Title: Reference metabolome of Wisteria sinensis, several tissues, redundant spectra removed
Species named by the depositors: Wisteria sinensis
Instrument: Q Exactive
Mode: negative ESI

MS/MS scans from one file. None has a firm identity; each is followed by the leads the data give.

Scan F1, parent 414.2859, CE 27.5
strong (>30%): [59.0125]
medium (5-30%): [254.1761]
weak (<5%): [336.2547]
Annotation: C22H40NO6-; most likely C22H41NO6 as [M-H]-. No structure assigned.

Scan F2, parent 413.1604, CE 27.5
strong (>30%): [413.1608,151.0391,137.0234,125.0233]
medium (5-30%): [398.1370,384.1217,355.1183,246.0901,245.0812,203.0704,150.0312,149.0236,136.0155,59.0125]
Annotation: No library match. No formula scored well. Small ions: 150.0312 C6H4N3O2-.

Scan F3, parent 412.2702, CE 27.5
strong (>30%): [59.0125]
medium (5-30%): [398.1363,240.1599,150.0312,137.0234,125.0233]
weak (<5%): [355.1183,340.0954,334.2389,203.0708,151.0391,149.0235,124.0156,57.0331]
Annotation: Best ion formula, uncertain: C22H38NO6-.
